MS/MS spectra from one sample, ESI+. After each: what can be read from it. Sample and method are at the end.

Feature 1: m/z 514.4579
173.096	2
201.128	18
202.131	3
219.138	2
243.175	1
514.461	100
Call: Composition C32H61NNaO2+; not identified further. This ion alone may not settle the call. Elutes at 3600 s.

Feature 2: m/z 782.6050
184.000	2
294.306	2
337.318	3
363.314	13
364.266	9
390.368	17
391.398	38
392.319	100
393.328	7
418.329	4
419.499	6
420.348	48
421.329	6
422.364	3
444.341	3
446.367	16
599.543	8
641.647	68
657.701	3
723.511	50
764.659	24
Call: Composition C45H85NO7P+; not identified further. A better scan would help confirm this. Elutes at 3721 s.

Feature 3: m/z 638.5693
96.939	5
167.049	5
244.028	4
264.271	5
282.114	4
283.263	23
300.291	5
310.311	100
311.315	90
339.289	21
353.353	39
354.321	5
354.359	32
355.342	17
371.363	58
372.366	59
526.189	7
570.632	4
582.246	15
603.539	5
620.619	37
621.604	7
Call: Best ion formula, uncertain: C39H76NO5+. Elutes at 3697 s.

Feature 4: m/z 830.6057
183.996	5
385.308	22
446.376	100	C25H53NO3P+
812.679	12
Call: Composition C49H85NO7P+; not identified further. A better scan would help confirm this. Elutes at 3638 s.

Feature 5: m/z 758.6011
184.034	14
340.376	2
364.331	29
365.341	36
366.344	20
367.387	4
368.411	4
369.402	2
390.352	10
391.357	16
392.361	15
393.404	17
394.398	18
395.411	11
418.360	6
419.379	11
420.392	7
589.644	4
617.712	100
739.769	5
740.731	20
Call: Best ion formula, uncertain: C43H85NO7P+. A better scan would help confirm this. Much of the strong signal is not assigned to this ion. Elutes at 3668 s.

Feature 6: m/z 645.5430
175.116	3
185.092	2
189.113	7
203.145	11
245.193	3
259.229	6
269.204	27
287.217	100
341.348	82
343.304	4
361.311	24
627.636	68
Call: Composition C41H73O5+; not identified further. A better scan would help confirm this. Much of the strong signal is not assigned to this ion. Elutes at 3714 s.

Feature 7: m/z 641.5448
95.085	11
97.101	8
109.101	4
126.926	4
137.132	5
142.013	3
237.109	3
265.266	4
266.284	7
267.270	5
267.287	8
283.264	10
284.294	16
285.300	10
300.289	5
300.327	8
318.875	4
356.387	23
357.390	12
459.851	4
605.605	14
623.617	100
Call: Composition C37H73N2O6+; not identified further. This ion alone may not settle the call. Elutes at 3603 s.

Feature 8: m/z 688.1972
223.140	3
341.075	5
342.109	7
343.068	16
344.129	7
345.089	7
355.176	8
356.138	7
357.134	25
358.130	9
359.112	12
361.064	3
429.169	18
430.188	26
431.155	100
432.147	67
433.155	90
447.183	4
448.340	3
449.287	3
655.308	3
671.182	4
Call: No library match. Ranked ion formulas (unconfirmed): C29H39NO16P+, score 0.11. Elutes at 3684 s.

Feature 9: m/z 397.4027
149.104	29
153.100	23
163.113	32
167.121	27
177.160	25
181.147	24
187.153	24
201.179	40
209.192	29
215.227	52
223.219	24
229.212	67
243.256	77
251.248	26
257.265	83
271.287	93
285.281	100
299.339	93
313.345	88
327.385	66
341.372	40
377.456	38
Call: Best ion formula, uncertain: C26H53O2+. A better scan would help confirm this. Much of the strong signal is not assigned to this ion. Elutes at 3681 s.

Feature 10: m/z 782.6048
91.054	15	C7H7+
93.070	13	C7H9+
95.085	21	C7H11+
105.070	12	C8H9+
107.085	10	C8H11+
109.101	12	C8H13+
119.086	13	C9H11+
121.101	13	C9H13+
125.000	7	C2H6O4P+
133.101	9	C10H13+
135.117	8	C10H15+
146.982	68
184.073	100	C5H15NO4P+
236.238	28	C16H30N+
264.269	17	C18H34N+
322.347	12	C22H44N+
323.351	14
324.354	6
358.311	11	C24H40NO+
390.309	7
577.518	13	C37H69O4+
599.500	7
Call: Best ion formula, uncertain: C45H85NO7P+. Elutes at 3660 s.

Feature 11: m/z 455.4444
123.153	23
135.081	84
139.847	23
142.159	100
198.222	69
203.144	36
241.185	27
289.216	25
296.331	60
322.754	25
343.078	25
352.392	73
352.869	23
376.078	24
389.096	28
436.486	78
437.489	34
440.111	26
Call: Best ion formula, uncertain: C29H59O3+. A better scan would help confirm this. Elutes at 3591 s.

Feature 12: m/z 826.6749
184.014	24
185.011	4
221.966	5
442.463	6	C28H60NO2+
487.314	2
505.402	3
605.722	2
627.621	68
641.776	4
643.692	3
685.680	20
703.669	10
725.653	11
728.767	2
766.683	4
767.661	25
783.636	100	C46H87O9+ loss of C2H5N
808.719	9
Call: Tentatively the lipid HexCer 42:1;O4 (C48H93NO10, [M+H-H2O]+). A better scan would help confirm this. Elutes at 3628 s.

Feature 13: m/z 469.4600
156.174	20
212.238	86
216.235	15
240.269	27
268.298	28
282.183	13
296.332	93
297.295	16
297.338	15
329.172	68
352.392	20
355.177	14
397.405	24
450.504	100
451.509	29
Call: Best ion formula, uncertain: C30H61O3+. A better scan would help confirm this. Elutes at 3681 s.

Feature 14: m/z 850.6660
183.980	100
564.421	2
651.602	10
667.607	3
709.661	28	C45H90O3P+
749.499	2
790.755	3
791.641	13
832.720	2
Call: Ion C50H93NO7P+, likely [M+H]+ of C50H92NO7P; structure open. A better scan would help confirm this. Elutes at 3695 s.

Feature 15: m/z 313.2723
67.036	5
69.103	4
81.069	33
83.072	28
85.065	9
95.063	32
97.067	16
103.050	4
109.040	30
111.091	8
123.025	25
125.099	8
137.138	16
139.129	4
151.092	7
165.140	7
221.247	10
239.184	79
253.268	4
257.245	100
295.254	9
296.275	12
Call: Best ion formula, uncertain: C19H37O3+. A better scan would help confirm this. Elutes at 3669 s.

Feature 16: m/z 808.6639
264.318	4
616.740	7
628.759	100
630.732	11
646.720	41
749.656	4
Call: Composition C48H90NO8+; not identified further. A better scan would help confirm this. Much of the strong signal is not assigned to this ion. Elutes at 3627 s.

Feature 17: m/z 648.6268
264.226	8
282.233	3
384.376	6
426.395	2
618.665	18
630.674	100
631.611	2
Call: Composition C42H82NO3+; not identified further. A better scan would help confirm this. Much of the strong signal is not assigned to this ion. Elutes at 3707 s.

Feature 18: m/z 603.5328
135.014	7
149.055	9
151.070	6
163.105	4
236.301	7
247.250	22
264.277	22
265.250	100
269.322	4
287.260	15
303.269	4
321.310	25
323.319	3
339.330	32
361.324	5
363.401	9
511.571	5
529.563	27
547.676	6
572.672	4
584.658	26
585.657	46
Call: Composition C39H71O4+; not identified further. A better scan would help confirm this. Elutes at 3706 s.

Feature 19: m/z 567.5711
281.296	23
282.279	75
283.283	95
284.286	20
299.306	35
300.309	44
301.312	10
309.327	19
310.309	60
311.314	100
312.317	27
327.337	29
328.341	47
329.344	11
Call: Composition C36H73N2O2+; not identified further. The selected precursor is its M+2 isotope peak. Elutes at 3620 s.

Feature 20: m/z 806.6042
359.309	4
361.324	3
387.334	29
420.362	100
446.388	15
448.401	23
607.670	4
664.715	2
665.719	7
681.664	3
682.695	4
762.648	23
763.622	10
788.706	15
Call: Composition C47H85NO7P+; not identified further. Likely class: Glycerophospholipids. A better scan would help confirm this. Elutes at 3729 s.

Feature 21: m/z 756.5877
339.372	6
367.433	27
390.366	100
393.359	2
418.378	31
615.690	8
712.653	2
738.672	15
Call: Composition C43H83NO7P+; not identified further. A better scan would help confirm this. Elutes at 3637 s.

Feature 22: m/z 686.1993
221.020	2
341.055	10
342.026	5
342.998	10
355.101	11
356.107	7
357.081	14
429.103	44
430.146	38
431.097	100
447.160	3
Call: Likely siloxane background ion. A better scan would help confirm this. Elutes at 3681 s.

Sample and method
Source: Homo sapiens
MS platform: LTQ Orbitrap Velos
Sample metadata: time: 12 hours; method: lipidomics, positive mode; treatment: mock infection; material: Calu-3 2B4 cells
Title: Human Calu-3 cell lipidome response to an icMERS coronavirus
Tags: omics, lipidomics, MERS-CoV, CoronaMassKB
